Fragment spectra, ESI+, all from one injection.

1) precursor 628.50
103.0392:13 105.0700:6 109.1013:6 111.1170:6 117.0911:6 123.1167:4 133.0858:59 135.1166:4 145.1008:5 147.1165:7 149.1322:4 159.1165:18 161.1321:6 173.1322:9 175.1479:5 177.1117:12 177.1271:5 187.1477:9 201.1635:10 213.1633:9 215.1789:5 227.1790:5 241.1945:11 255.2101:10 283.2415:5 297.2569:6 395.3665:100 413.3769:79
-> Low-mass fragments fit 173.1322 C13H17+, 161.1321 C12H17+, 159.1165 C12H15+, 147.1165 C11H15+, 145.1008 C11H13+, 133.0858 C6H13O3+, 117.0911 C6H13O2+, 111.1170 C8H15+, 109.1013 C8H13+, 105.0700 C8H9+, 103.0392 C4H7O3+. Observed at 369 s.

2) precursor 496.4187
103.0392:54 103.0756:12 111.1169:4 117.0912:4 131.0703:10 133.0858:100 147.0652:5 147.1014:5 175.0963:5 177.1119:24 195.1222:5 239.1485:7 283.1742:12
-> Low-mass fragments fit 147.0652 C6H11O4+, 133.0858 C6H13O3+, 131.0703 C6H11O3+, 103.0756 C5H11O2+, 103.0392 C4H7O3+. Observed at 368 s.

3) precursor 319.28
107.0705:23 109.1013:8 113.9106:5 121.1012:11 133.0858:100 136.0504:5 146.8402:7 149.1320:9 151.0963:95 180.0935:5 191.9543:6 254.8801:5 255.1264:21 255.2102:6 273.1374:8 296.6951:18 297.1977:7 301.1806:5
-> Low-mass fragments fit 109.1013 C8H13+, 107.0705 C4H11O3+. Observed at 361 s.

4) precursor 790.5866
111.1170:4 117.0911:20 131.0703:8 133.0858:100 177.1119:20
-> Low-mass fragments fit 133.0858 C6H13O3+, 131.0703 C6H11O3+, 117.0911 C6H13O2+. Observed at 359 s.

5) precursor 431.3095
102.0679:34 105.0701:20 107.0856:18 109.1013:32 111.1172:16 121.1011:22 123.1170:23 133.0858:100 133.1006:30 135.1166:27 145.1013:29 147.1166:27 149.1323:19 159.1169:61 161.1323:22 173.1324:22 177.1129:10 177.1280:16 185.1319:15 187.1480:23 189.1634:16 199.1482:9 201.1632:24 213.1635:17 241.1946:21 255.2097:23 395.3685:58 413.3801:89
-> Low-mass fragments fit 173.1324 C13H17+, 161.1323 C12H17+, 159.1169 C12H15+, 149.1323 C11H17+, 147.1166 C11H15+, 145.1013 C11H13+, 135.1166 C10H15+, 133.1006 C10H13+, 133.0858 C6H13O3+, 123.1170 C9H15+, 111.1172 C8H15+, 109.1013 C8H13+, 107.0856 C8H11+, 105.0701 C8H9+. Observed at 367 s.

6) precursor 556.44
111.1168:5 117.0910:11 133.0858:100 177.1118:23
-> Low-mass fragments fit 133.0858 C6H13O3+, 117.0910 C6H13O2+. Observed at 358 s.

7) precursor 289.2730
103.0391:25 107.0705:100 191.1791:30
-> Low-mass fragments fit 107.0705 C4H11O3+. Observed at 360 s.

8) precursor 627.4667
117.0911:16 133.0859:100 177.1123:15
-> Low-mass fragments fit 133.0859 C6H13O3+, 117.0911 C6H13O2+. Observed at 357 s.

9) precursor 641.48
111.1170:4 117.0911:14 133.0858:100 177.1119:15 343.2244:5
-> Low-mass fragments fit 133.0858 C6H13O3+, 117.0911 C6H13O2+. Observed at 368 s.

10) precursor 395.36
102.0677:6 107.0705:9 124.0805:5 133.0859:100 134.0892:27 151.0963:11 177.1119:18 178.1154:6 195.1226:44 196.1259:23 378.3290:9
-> Low-mass fragments fit 133.0859 C6H13O3+, 107.0705 C4H11O3+. Observed at 361 s.

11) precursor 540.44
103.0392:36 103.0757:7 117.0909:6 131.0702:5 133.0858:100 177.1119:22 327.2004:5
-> Low-mass fragments fit 133.0858 C6H13O3+, 117.0909 C6H13O2+, 103.0757 C5H11O2+, 103.0392 C4H7O3+. Observed at 368 s.

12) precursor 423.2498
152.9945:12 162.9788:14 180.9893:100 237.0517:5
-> Not annotated. Observed at 365 s.

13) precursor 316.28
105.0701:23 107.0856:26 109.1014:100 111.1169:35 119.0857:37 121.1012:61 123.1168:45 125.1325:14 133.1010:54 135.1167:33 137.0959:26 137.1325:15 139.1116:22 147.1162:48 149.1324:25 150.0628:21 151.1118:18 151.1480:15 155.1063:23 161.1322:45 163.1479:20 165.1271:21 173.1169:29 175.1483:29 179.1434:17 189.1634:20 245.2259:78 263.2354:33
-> Low-mass fragments fit 125.1325 C9H17+, 111.1169 C8H15+, 109.1014 C8H13+, 107.0856 C8H11+, 105.0701 C8H9+. Observed at 369 s.

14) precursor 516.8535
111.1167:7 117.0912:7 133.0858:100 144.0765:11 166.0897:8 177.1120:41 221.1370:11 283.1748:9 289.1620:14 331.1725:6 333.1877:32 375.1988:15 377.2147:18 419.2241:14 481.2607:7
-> Low-mass fragments fit 144.0765 C5H10N3O2+, 133.0858 C6H13O3+, 117.0912 C6H13O2+, 111.1167 C8H15+. Observed at 357 s.

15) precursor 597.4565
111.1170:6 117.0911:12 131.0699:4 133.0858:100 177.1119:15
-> Low-mass fragments fit 133.0858 C6H13O3+, 117.0911 C6H13O2+, 111.1170 C8H15+. Observed at 368 s.

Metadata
The study covers: Homo sapiens, Felis catus
Acquired on: qExactive
This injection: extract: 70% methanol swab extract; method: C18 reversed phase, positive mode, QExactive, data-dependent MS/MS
Dataset: Fermentation Festival Samples GNPS
Tags: Fermentation
Repository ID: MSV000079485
